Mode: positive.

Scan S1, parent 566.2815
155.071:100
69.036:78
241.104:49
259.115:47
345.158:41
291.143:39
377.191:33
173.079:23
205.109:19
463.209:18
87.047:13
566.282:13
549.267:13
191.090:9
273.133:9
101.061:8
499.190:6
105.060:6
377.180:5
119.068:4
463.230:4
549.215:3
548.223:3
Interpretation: Ion formula probably C25H44NO13+. This ion alone may not settle the call. Retention time: 304 s.

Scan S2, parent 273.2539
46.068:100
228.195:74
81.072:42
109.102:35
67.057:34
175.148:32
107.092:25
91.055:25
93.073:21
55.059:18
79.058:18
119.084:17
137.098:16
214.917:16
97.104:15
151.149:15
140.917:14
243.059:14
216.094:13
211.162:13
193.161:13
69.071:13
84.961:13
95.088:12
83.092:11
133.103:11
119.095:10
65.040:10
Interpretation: Precursor loses C2H7N to 228.195. Low-mass fragments fit 109.102 C8H13+, 69.071 C5H9+, 65.040 C5H5+. No formula scored well. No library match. Retention time: 307 s.

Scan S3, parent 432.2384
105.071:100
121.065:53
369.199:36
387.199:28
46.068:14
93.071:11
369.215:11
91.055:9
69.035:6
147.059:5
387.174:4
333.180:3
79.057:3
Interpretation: Ion formula probably C24H34NO6+. (p = 0.85). Retention time: 311 s.

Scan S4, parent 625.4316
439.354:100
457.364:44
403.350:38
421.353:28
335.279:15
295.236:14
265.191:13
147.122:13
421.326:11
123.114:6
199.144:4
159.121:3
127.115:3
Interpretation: Ion formula probably C35H61O9+. Much of the strong signal is not assigned to this ion. Retention time: 313 s.

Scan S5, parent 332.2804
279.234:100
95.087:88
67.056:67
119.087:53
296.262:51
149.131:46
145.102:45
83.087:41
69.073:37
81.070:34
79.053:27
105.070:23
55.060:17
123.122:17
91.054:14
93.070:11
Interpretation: Ion formula probably C18H38NO4+. This scan alone may not settle the call. (p = 0.90). Retention time: 315 s.

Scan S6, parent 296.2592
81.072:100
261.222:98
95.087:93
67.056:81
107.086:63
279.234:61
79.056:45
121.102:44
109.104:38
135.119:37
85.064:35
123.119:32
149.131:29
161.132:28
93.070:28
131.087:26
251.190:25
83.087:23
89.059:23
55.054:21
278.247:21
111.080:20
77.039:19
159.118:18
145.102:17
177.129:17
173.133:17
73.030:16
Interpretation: Precursor loses NH3 to 279.234, H2O + NH3 to 261.222. Ion formula C18H34NO2+; adduct and structure open. (p = 0.98). Retention time: 316 s.

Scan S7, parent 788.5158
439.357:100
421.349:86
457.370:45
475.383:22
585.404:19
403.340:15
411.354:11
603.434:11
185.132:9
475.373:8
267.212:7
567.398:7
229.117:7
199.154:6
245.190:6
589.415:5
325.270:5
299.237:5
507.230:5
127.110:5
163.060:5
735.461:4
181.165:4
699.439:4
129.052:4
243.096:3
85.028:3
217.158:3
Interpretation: Ion C41H74NO13+, likely [M+NH4]+ of C41H70O13; structure open. (p = 0.83). Retention time: 316 s.

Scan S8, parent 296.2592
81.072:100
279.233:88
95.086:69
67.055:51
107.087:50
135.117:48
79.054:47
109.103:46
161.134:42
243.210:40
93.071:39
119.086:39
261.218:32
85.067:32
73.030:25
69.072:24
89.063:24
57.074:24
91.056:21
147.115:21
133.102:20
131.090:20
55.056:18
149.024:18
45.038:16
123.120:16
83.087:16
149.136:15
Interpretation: Precursor loses NH3 to 279.233. Ion formula C18H34NO2+; adduct and structure open. (p = 0.98). Retention time: 317 s.

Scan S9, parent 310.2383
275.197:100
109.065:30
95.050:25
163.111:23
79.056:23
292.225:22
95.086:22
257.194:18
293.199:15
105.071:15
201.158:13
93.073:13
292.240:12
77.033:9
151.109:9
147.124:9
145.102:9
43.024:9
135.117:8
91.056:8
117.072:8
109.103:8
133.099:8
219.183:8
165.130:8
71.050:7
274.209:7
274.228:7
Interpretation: Ion formula C18H32NO3+; adduct and structure open. Retention time: 318 s.

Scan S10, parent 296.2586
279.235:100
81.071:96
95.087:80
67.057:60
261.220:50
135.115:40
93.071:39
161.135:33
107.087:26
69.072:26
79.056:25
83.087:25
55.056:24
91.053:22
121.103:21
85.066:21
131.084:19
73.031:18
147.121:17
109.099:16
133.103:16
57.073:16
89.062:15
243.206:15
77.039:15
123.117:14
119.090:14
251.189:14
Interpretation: Ion formula C18H34NO2+; adduct and structure open. This scan alone may not settle the call. Retention time: 319 s.

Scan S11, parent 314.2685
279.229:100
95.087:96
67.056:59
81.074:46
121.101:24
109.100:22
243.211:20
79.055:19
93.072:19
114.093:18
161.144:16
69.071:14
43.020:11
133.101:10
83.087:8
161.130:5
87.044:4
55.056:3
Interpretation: Ion formula C18H36NO3+; adduct and structure open. This scan alone may not settle the call. Retention time: 322 s.

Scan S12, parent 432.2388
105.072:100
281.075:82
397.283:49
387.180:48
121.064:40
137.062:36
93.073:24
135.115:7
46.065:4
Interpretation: Precursor loses C2H7N to 387.180. Ion formula C24H34NO6+; adduct and structure open. This scan alone may not settle the call. Much of the strong signal is not assigned to this ion. Retention time: 322 s.

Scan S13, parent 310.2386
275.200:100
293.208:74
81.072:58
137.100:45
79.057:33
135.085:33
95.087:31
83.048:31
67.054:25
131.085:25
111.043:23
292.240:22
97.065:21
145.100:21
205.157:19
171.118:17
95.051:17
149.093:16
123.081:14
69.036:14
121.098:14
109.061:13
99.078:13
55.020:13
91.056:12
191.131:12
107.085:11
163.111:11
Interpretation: Ion formula C18H32NO3+; adduct and structure open. Retention time: 322 s.

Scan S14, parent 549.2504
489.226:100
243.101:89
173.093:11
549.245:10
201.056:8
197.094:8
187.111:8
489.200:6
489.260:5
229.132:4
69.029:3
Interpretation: Ion C32H37O8+, likely [M+H]+ of C32H36O8; structure open. Likely class: Prenol lipids. (p = 0.75). Retention time: 323 s.
Structure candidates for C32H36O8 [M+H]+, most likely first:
- C=C1C(=O)OC2C1CCC(C)(O)C13C=CC(C)(C21)C1(C3)C(=O)OC2C3C(C)=CC(=O)C3=C(C)CC(OC(C)=O)C21: 41%
- other: 59%

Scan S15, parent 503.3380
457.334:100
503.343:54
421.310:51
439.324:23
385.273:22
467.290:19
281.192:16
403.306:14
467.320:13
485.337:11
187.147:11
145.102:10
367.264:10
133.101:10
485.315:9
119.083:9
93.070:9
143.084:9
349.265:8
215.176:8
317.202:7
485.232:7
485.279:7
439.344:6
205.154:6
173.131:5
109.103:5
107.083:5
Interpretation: Precursor loses 2 H2O to 467.320, CH2O2 to 457.334, CH2O2 + H2O to 439.324. Ion formula probably C30H47O6+. (p = 0.83). Retention time: 324 s.

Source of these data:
Source given for the study: unidentified soil organisms
Mass spectrometer: TripleTOF 5600
Study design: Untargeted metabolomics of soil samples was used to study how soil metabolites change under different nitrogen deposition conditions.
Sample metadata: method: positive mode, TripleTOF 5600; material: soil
Data set: Nitrogen deposition soil samples
Tags: untargeted soil metabolomics
Repository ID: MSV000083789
